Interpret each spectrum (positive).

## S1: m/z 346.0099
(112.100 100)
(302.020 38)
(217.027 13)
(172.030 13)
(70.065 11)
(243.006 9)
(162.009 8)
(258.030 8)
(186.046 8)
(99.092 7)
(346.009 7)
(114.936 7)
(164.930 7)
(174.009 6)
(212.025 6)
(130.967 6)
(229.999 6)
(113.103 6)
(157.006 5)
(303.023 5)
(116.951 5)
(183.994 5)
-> Losses from the precursor: CO2 to 302.020. By mass alone: 99.092 C5H11N2+, 70.065 C4H8N+. Formula: undetermined. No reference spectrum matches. Eluted at 0.9 min.

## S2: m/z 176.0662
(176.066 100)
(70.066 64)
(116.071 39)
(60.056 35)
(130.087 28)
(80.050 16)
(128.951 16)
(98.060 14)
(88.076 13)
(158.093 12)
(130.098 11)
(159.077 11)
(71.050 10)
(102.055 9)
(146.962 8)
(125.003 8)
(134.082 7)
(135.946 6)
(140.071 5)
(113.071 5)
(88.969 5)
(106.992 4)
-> By mass alone: 113.071 C5H9N2O+, 102.055 C4H8NO2+, 98.060 C5H8NO+. Formula: undetermined. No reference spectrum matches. Eluted at 1.0 min.

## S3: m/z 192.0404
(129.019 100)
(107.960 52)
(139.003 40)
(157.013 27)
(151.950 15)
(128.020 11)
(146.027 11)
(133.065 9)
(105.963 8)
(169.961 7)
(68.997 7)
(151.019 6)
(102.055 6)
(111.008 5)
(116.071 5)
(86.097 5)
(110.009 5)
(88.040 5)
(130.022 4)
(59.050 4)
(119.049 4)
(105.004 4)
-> By mass alone: 129.019 C5H5O4+, 116.071 C5H10NO2+, 111.008 C5H3O3+, 102.055 C4H8NO2+. Formula: undetermined. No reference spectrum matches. Eluted at 1.0 min.

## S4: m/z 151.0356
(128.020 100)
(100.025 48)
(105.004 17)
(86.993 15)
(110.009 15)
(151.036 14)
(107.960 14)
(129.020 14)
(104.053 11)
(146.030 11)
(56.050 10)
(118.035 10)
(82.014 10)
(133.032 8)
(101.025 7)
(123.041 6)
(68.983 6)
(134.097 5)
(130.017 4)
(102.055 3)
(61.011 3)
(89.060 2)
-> Probably not a sample metabolite as such: magnesium adduct ion, MgC5H7N2O2+. Confidence 0.79. Eluted at 1.0 min.

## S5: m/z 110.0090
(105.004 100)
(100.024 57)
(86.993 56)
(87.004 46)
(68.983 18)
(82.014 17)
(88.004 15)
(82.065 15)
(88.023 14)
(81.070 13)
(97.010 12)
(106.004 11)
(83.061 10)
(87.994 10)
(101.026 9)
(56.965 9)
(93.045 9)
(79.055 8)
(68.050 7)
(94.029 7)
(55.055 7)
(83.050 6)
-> Probably not a sample metabolite as such: magnesium adduct ion, MgC3H4NO2+. Confidence 0.96. Eluted at 1.0 min.

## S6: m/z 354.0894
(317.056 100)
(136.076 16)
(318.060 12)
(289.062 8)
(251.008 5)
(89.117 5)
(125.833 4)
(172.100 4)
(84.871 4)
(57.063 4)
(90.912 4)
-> By mass alone: 136.076 C8H10NO+. Candidate ion formulas, none certain: C16H15F3N3OS+ (32% of fragment height). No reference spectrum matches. Eluted at 1.0 min.

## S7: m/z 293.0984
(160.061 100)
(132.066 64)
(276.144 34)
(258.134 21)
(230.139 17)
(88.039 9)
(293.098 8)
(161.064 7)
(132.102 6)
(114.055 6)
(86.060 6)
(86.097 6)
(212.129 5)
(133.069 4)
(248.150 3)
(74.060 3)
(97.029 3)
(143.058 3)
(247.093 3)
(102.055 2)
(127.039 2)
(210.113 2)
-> Likely EDTA, O=C(O)CN(CCN(CC(=O)O)CC(=O)O)CC(=O)O (C10H16N2O8, [M+H]+). Likely class: Carboxylic acids and derivatives. Confidence 0.85. Eluted at 1.0 min.
Structure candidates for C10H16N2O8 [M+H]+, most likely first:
- EDTA, O=C(O)CN(CCN(CC(=O)O)CC(=O)O)CC(=O)O, p=85%
- not listed, p=15%

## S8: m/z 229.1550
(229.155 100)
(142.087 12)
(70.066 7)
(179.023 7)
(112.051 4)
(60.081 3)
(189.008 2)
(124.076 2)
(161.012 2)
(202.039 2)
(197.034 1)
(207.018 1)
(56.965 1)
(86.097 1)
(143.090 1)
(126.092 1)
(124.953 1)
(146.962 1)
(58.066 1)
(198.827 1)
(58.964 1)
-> Tentative composition C11H21N2O3+. Likely class: Carboxylic acids and derivatives. Confidence 0.90. Eluted at 1.0 min.
Structure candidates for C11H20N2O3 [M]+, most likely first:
- Tmap, CC(C(=O)N1CCCC1C(=O)[O-])[N+](C)(C)C, p=30%
- not listed, p=70%

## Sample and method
Organism or sample type: Rattus norvegicus
MS platform: Q Exactive
Sex: male
Study: Nicotine Feeding Response Metabolomics
